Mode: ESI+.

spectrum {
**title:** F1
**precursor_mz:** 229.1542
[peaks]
70.066 : 14 "C4H8N+"
96.080 : 5 "C6H10N+"
114.055 : 8 "C5H8NO2+"
114.091 : 5 "C6H12NO+"
124.075 : 7 "C7H10NO+"
142.086 : 100 "C7H12NO2+ (C4H9NO lost)"
143.089 : 8
229.155 : 67 "precursor"
}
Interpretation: [M]+ of C11H21N2O3; best candidate, uncertain: Tmap, CC(C(=O)N1CCCC1C(=O)[O-])[N+](C)(C)C. RT 23 s.
Possible structures (probability): Tmap, CC(C(=O)N1CCCC1C(=O)[O-])[N+](C)(C)C as [M]+, p=69% | C[N+](C)(C)CCC(=O)N1CCCC1C(=O)O as [M]+ (in silico), p=3% | other, p=28%

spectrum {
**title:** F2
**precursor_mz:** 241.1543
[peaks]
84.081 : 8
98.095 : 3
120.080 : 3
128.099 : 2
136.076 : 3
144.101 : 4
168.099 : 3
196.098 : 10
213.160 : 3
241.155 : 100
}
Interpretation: Best ion formula, uncertain: C12H21N2O3+. A better scan would help confirm this. RT 25 s.

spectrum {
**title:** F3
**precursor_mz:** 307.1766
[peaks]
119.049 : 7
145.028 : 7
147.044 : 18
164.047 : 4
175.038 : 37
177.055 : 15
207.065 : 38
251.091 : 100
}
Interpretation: Composition C15H23N4O3+; not identified further. A better scan would help confirm this. RT 194 s.

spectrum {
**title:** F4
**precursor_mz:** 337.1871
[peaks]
119.048 : 10 "C8H7O+"
147.043 : 19 "C9H7O2+"
175.039 : 65 "C10H7O3+"
176.042 : 5
207.065 : 100 "C11H11O4+"
208.069 : 11
337.187 : 9 "precursor"
}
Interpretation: [M+H]+ of C16H24N4O4; best candidate, uncertain: Sinapoylagmatine, COc1cc(C=CC(=O)NCCCCN=C(N)N)cc(OC)c1O. Class: Cinnamic acids and derivatives. RT 201 s.
Possible structures for C16H24N4O4 [M+H]+ (probability): Sinapoylagmatine, COc1cc(C=CC(=O)NCCCCN=C(N)N)cc(OC)c1O, p=66% | other, p=34%

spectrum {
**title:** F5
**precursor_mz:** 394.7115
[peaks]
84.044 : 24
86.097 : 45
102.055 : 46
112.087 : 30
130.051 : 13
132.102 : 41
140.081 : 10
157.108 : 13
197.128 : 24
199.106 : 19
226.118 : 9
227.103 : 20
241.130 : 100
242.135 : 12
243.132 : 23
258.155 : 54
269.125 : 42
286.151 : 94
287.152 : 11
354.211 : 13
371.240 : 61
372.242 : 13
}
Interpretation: Small ions: 157.108 C6H13N4O+, 132.102 C6H14NO2+, 102.055 C4H8NO2+, 84.044 C4H6NO+. Often a marker: 84.044 (glutamate or glutamine fragment); isomers are possible. RT 205 s.

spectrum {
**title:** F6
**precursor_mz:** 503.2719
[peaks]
86.098 : 18
102.056 : 10 "C4H8NO2+"
132.102 : 28 "C6H14NO2+"
195.075 : 4
197.128 : 24 "C10H17N2O2+"
215.139 : 54 "C10H19N2O3+"
216.141 : 10
231.099 : 15
241.087 : 5 "C15H13O3+"
243.133 : 100 "C11H19N2O4+"
244.138 : 16
259.091 : 6 "C10H15N2O6+"
261.145 : 9 "C11H21N2O5+"
354.171 : 4 "C21H24NO4+"
372.177 : 14 "C16H26N3O7+"
}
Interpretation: Tentatively CC(C)CC(N)C(=O)NC(CCC(=O)O)C(=O)NC(CCC(=O)O)C(=O)NC(CC(C)C)C(=O)O or a related isomer (C22H38N4O9, [M+H]+). Class: Polypeptides. RT 207 s.
Possible structures for C22H38N4O9 [M+H]+ (probability): CC(C)CC(N)C(=O)NC(CCC(=O)O)C(=O)NC(CCC(=O)O)C(=O)NC(CC(C)C)C(=O)O, p=34% | other, p=66%

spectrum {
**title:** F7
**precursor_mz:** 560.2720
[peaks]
70.066 : 6 "C4H8N+"
120.079 : 12
141.102 : 29 "C7H13N2O+"
169.097 : 42 "C8H13N2O2+"
170.099 : 4
217.133 : 8 "C13H17N2O+"
245.113 : 100 "C10H17N2O5+"
246.116 : 13
298.153 : 4
316.165 : 9 "C17H22N3O3+"
379.081 : 6
392.182 : 10 "C19H26N3O6+"
560.270 : 12 "precursor"
}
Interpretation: [M+H]+ of C27H37N5O8; probably CC(N)C(=O)N1CCCC1C(=O)NC(Cc1ccccc1)C(=O)N1CCCC1C(=O)NC(CCC(=O)O)C(=O)O or a near isomer. RT 209 s.
Possible structures for C27H37N5O8 [M+H]+ (probability): CC(N)C(=O)N1CCCC1C(=O)NC(Cc1ccccc1)C(=O)N1CCCC1C(=O)NC(CCC(=O)O)C(=O)O, p=78% | other, p=22%

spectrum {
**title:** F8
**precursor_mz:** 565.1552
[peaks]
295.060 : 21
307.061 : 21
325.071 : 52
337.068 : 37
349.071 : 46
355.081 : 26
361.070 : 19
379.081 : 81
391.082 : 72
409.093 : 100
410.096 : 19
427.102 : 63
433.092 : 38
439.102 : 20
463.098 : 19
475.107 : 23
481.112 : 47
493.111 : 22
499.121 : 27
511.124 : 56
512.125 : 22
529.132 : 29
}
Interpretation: Composition C26H29O14+; not identified further. RT 214 s.

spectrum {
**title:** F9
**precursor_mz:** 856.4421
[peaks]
186.120 : 7
256.130 : 9
284.125 : 56
311.178 : 5
369.212 : 26 "C16H33O9+"
397.210 : 58 "C19H25N8O2+"
398.212 : 12
468.283 : 8
496.279 : 25
497.232 : 8
497.284 : 5
610.317 : 20
611.332 : 5
625.314 : 5
643.331 : 100
644.007 : 5
644.329 : 29
645.342 : 8
709.382 : 10
710.385 : 5
856.439 : 20 "precursor"
}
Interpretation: C37H62N9O14+; most likely C37H61N9O14 as [M+H]+. No structure assigned. RT 216 s.
Possible structures for C37H61N9O14 [M+H]+ (probability): CCC(C)C(NC(=O)C(CCC(=O)O)NC(=O)CNC(=O)C1CCCN1C(=O)C(NC(=O)C(N)CC(N)=O)C(C)C)C(=O)NC(C(=O)NC(CCC(=O)O)C(=O)O)C(C)C (in silico), p=7% | CC(C)CC(NC(=O)C(CCC(=O)O)NC(=O)CNC(=O)C1CCCN1C(=O)C(NC(=O)C(N)CC(N)=O)C(C)C)C(=O)NC(C(=O)NC(CCC(=O)O)C(=O)O)C(C)C (in silico), p=4% | other, p=89%

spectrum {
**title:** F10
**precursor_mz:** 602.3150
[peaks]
87.055 : 7 "C3H7N2O+"
157.061 : 7 "C6H9N2O3+"
171.076 : 10 "C7H11N2O3+"
183.112 : 7
199.071 : 13 "C8H11N2O4+"
200.139 : 30 "C9H18N3O2+"
216.098 : 37
226.081 : 24
227.066 : 13 "C9H11N2O5+"
228.135 : 28
244.092 : 100 "C9H14N3O5+"
245.095 : 11
322.139 : 11 "C15H20N3O5+"
323.102 : 9 "C18H15N2O4+"
324.084 : 8 "C14H10N7O3+"
339.167 : 9
341.111 : 19 "C15H19NO8+•"
358.137 : 87 "C13H20N5O7+"
359.136 : 12
443.222 : 10
471.220 : 25 "C19H31N6O8+"
472.220 : 7 "C23H30N5O6+"
}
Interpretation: Tentatively CC(C)CC(NC(=O)C(CC(C)C)NC(=O)C(CC(N)=O)NC(=O)C(CCC(=O)O)NC(=O)C(N)CC(N)=O)C(=O)O or a related isomer (C25H43N7O10, [M+H]+). RT 217 s.
Possible structures for C25H43N7O10 [M+H]+ (probability): CC(C)CC(NC(=O)C(CC(C)C)NC(=O)C(CC(N)=O)NC(=O)C(CCC(=O)O)NC(=O)C(N)CC(N)=O)C(=O)O, p=18% | CCC(C)C(NC(=O)C(CC(N)=O)NC(=O)C(CCC(=O)O)NC(=O)C(N)CC(N)=O)C(=O)NC(CC(C)C)C(=O)O (in silico), p=3% | other, p=79%

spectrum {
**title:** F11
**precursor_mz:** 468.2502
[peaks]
119.048 : 9 "C8H7O+"
129.139 : 6 "C7H17N2+"
145.028 : 20 "C9H5O2+"
146.165 : 7 "C7H20N3+"
147.043 : 76 "C9H7O2+"
148.047 : 8
177.054 : 100 "C10H9O3+"
178.057 : 10
204.102 : 78 "C12H14NO2+"
205.106 : 10
234.112 : 10 "C13H16NO3+"
248.129 : 27 "C14H18NO3+"
249.131 : 6
275.172 : 9
292.200 : 19
293.208 : 5
322.213 : 56 "C17H28N3O3+"
323.215 : 14
451.225 : 49
452.226 : 6
468.252 : 38 "precursor"
}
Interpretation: Tentatively COc1cc(C=CC(=O)NCCCCN(CCCN)C(=O)C=Cc2ccc(O)cc2)ccc1O or a related isomer (C26H33N3O5, [M+H]+). RT 238 s.
Possible structures for C26H33N3O5 [M+H]+ (probability): COc1cc(C=CC(=O)NCCCCN(CCCN)C(=O)C=Cc2ccc(O)cc2)ccc1O, p=12% | COc1cc(C=CC(=O)NCCCCNCCCNC(=O)C=Cc2ccc(O)cc2)ccc1O, p=11% | COc1cc(C=CC(=O)N(CCCCN)CCCNC(=O)C=Cc2ccc(O)cc2)ccc1O, p=10% | COc1cc(C=CC(=O)NCCCNCCCCNC(=O)C=Cc2ccc(O)cc2)ccc1O, p=5% | other, p=62%

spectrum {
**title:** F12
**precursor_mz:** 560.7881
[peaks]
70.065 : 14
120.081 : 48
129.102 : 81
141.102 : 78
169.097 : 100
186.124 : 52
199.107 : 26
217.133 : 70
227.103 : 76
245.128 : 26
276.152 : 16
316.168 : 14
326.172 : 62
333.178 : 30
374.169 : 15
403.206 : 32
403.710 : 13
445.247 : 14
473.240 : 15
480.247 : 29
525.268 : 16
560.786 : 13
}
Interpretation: Small ions: 169.097 C8H13N2O2+, 141.102 C7H13N2O+, 129.102 C6H13N2O+, 120.081 C8H10N+, 70.065 C4H8N+. Often a marker: 120.081 (phenylalanine immonium); isomers are possible. RT 245 s.

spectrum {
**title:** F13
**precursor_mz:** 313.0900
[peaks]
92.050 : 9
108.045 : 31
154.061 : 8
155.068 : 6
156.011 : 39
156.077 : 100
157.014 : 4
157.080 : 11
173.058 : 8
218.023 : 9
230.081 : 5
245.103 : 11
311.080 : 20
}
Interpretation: Small ions: 156.077 C6H10N3O2+, 108.045 C6H6NO+. RT 262 s.

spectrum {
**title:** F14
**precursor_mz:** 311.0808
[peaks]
92.050 : 10 "C6H6N+ from *c1ccc(N)cc1"
108.044 : 42 "C6H6NO+"
141.053 : 5
154.061 : 13 "C6H8N3O2+ from *Nc1cc(OC)nc(OC)n1"
155.068 : 8
156.011 : 37 "C6H6NO2S+ from *S(=O)(=O)c1ccc(N)cc1"
156.076 : 100 "C6H10N3O2+ from *Nc1cc(OC)nc(OC)n1"
157.079 : 9
173.058 : 8
218.022 : 9 "C6H8N3O4S+ from *S(=O)(=O)Nc1cc(OC)nc(OC)n1"
230.080 : 5
245.103 : 10 "C12H13N4O2+ (H2O2S lost)"
311.081 : 16 "precursor"
}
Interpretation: [M+H]+ of C12H14N4O4S, probably Sulfadimethoxine, COc1cc(NS(=O)(=O)c2ccc(N)cc2)nc(OC)n1. RT 263 s.
Possible structures for C12H14N4O4S [M+H]+ (probability): Sulfadimethoxine, COc1cc(NS(=O)(=O)c2ccc(N)cc2)nc(OC)n1, p=79% | sulphamoprine, COc1cc(OC)nc(NS(=O)(=O)c2ccc(N)cc2)n1, p=9% | Sulfadoxine, COc1ncnc(NS(=O)(=O)c2ccc(N)cc2)c1OC, p=5% | other, p=7%

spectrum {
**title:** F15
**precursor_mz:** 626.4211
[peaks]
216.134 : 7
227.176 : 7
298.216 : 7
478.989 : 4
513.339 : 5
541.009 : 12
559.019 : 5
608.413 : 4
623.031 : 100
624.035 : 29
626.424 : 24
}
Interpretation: Best ion formula, uncertain: C30H56N7O7+. A better scan would help confirm this. Much of the strong signal is not assigned to this ion. RT 282 s.

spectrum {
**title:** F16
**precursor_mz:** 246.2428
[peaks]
88.075 : 8 "C4H10NO+"
102.092 : 12 "C5H12NO+"
106.087 : 7 "C4H12NO2+"
202.217 : 4 "C12H28NO+ (C2H4O lost)"
228.235 : 21
229.238 : 5
246.243 : 100 "precursor"
}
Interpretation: Composition C14H32NO2+; not identified further. A better scan would help confirm this. RT 304 s.
Possible structures for C14H28O2 [M+NH4]+ (probability): Myristic acid, CCCCCCCCCCCCCC(=O)O, p=29% | other, p=71%

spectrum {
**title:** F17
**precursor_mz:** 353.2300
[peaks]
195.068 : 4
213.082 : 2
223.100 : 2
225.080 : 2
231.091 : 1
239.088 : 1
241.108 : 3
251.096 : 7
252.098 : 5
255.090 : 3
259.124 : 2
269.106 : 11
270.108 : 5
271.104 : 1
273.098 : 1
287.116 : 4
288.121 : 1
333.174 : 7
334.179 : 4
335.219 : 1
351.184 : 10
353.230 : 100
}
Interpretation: Best ion formula, uncertain: C18H34NaO5+. RT 312 s.

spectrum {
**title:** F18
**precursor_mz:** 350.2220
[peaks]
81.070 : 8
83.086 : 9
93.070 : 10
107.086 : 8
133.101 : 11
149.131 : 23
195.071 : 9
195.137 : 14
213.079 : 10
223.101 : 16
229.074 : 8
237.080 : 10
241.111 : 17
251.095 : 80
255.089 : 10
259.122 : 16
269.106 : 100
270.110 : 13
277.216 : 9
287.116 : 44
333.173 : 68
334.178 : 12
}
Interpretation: Small ions: 133.101 C10H13+, 107.086 C8H11+, 93.070 C7H9+, 83.086 C6H11+, 81.070 C6H9+. RT 313 s.

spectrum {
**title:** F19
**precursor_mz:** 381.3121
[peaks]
123.080 : 13 "C8H11O+"
135.079 : 11
145.101 : 8 "C11H13+"
147.080 : 12 "C10H11O+"
149.097 : 13 "C10H13O+"
151.075 : 61 "C9H11O2+"
163.075 : 64 "C10H11O2+"
164.075 : 12
165.091 : 13 "C10H13O2+"
177.089 : 11
191.104 : 10
205.121 : 10
229.197 : 10
247.207 : 23
257.190 : 15
275.202 : 45
292.227 : 30 "C18H30NO2+ (C4H11NO lost)"
295.198 : 8
346.274 : 100 "C22H36NO2+ (H2O + NH3 lost)"
347.277 : 17
363.301 : 91 "C22H39N2O2+ (H2O lost)"
364.304 : 25
}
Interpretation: Best ion formula, uncertain: C22H41N2O3+. RT 338 s.

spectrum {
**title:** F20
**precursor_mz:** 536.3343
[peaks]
104.107 : 20 "C5H14NO+"
184.073 : 100 "C5H15NO4P+"
185.077 : 11
518.326 : 25 "C26H49NO7P+ (H2O lost)"
519.326 : 6
}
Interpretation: C26H51NO8P+; most likely C26H50NO8P as [M+H]+. No structure assigned. RT 346 s.

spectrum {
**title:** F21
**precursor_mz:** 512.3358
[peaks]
104.107 : 23 "C5H14NO+"
125.000 : 5 "C2H6O4P+"
184.073 : 100 "C5H15NO4P+"
258.110 : 4 "C8H21NO6P+"
311.259 : 4 "C19H35O3+"
494.325 : 8 "C24H49NO7P+ (H2O lost)"
512.335 : 29 "precursor"
}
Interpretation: Tentatively the lipid LPC 16:0;O (C24H50NO8P, [M+H]+). RT 353 s.

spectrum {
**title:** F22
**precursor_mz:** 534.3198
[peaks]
104.107 : 21 "C5H14NO+"
125.001 : 4
146.981 : 6
184.074 : 100 "C5H15NO4P+"
475.243 : 36
476.245 : 9
520.343 : 8
534.318 : 7 "precursor"
}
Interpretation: Tentatively the lipid PC 18:2 (C26H48NO8P, [M+H]+). A better scan would help confirm this. RT 354 s.

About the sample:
Source given for the study: food metagenome
Mass spectrometer: maXis
Study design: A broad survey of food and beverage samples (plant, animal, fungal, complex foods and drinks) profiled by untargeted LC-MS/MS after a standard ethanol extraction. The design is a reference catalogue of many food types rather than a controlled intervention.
Setting: solid material, frozen
Food category: food_source_plant
Method: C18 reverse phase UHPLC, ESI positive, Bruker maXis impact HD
Material: Couscous_plain_cooked_NS_as_to_fat_added_in_cooking
Extract: ethanol-water (19:1)
Study: GFOP - Food - Beverage - Data set 1
Repository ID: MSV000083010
